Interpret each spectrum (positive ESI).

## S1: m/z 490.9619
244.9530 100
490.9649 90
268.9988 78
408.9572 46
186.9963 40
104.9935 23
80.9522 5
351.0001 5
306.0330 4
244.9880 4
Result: Reads as salt cluster ion (C10H15O10ClNa7+). Confidence 0.64. Retention time: 22 s.

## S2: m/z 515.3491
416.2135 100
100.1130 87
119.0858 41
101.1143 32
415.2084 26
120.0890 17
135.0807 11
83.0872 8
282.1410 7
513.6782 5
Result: By mass alone: 135.0807 C9H11O+, 119.0858 C9H11+. Retention time: 44 s.

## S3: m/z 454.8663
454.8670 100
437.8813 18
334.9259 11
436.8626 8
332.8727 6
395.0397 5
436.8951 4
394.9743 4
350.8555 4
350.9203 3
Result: Likely inorganic or metal-containing ion. Confidence 0.65. Retention time: 54 s.

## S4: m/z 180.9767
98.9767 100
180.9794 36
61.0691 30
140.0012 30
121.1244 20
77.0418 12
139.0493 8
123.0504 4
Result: Likely inorganic or metal-containing ion. Confidence 0.80. Retention time: 68 s.

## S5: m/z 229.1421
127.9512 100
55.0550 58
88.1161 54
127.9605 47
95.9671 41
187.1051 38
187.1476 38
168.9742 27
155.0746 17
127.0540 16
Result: No confident match or formula. Retention time: 132 s.

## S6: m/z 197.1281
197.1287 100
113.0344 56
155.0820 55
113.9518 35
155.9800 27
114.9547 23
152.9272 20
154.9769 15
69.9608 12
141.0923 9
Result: Ion formula probably C10H17N2O2+. The call may need more than this one scan. Retention time: 262 s.

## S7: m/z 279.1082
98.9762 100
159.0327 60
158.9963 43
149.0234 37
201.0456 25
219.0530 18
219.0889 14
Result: Likely metal adduct ion. Confidence 0.79. Retention time: 309 s.

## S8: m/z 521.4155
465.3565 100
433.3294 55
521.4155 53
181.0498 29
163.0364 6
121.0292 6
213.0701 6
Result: Ranked ion formulas (unconfirmed): C32H57O5+, score 0.26. Retention time: 364 s.

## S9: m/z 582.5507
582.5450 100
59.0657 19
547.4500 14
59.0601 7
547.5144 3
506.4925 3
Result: Losses from the precursor: H2O + NH3 to 547.5144. By mass alone: 59.0601 C2H7N2+. Retention time: 395 s.

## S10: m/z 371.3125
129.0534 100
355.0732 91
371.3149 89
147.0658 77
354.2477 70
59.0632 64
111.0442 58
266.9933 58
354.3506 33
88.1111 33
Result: Ion formula probably C22H43O4+. This scan alone may not settle the call. Retention time: 408 s.

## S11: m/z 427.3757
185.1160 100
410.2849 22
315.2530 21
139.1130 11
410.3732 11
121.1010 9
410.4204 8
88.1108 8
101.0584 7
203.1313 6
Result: Ranked ion formulas (unconfirmed): C26H51O4+, score 0.60. The first would be C26H50O4 as [M+H]+. If C26H51O4+: fragment formulas: 315.2530 C18H35O4+, 185.1160 C10H17O3+, 121.1010 C9H13+. Retention time: 409 s.

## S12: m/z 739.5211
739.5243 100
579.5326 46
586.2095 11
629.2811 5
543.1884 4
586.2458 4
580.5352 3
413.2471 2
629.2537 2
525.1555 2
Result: Ranked ion formulas (unconfirmed): C42H76O8P+, score 0.09. Retention time: 437 s.

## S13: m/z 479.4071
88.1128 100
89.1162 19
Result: Ion formula probably C30H55O4+. Possibly formed in the source. Much of the strong signal is not assigned to this ion. Retention time: 440 s.

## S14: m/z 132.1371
132.1381 100 precursor
86.0971 85 C5H12N+ (loss of C2H6O)
58.0675 15
100.1146 6
115.1335 6
115.0892 4
74.0579 3
113.9478 3
73.0918 3
Result: Ion formula probably C7H18NO+. The call may need more than this one scan. Confidence 0.73. Retention time: 445 s.

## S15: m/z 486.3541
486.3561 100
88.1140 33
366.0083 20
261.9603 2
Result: Ion formula probably C28H49NNaO4+. This ion alone may not settle the call. Retention time: 446 s.

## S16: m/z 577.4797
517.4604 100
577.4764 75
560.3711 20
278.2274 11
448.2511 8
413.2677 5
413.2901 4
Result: Ion formula probably C34H66NaO5+. Retention time: 449 s.

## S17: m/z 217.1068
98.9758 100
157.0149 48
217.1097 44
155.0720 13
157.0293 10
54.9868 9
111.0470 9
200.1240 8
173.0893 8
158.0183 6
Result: Ion formula probably C10H17O5+. The call may need more than this one scan. Much of the strong signal is not assigned to this ion. Retention time: 468 s.

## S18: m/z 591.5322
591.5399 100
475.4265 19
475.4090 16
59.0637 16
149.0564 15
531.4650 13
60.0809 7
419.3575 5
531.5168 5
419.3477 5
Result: By mass alone: 60.0809 C3H10N+. Retention time: 496 s.

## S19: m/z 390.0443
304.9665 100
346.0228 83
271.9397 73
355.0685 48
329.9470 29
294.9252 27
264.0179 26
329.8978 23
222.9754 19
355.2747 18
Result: Likely inorganic or metal-containing ion. Confidence 0.80. Retention time: 921 s.

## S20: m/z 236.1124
159.0652 100 C7H11O4+ (loss of C2H7NO2)
236.1127 55 precursor
158.0118 26
98.9756 23
180.1095 8
218.0768 7
219.0816 6
113.0617 6
115.9599 5
175.9823 5
Result: Ion formula probably C9H18NO6+. The call may need more than this one scan. Confidence 0.73. Retention time: 955 s.
Structure candidates for C9H14O6 [M+NH4]+, most likely first: 0.51 triacetin, CC(=O)OCC(COC(C)=O)OC(C)=O; 0.49 not listed

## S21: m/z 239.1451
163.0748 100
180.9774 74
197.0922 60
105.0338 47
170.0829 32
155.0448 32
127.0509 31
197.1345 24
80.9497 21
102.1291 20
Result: Losses from the precursor: C2H2O to 197.1345. Retention time: 993 s.

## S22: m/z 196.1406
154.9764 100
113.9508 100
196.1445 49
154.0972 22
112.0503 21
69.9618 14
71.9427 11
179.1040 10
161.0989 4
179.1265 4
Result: No confident match or formula. Retention time: 1014 s.

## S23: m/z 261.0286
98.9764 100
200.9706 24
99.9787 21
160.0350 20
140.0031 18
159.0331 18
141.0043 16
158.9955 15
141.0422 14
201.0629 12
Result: Ranked ion formulas (unconfirmed): C7H9N4O5S+, score 0.12. Losses from the precursor: C6H10O5 to 98.9764. Retention time: 1101 s.

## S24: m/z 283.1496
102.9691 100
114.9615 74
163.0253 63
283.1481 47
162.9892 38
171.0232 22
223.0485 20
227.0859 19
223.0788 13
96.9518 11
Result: Ion C12H28O3PS+, likely [M+H]+ of C12H27O3PS; structure open. Much of the strong signal is not assigned to this ion. Retention time: 1131 s.

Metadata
Organism listed for the study: Homo sapiens
Project: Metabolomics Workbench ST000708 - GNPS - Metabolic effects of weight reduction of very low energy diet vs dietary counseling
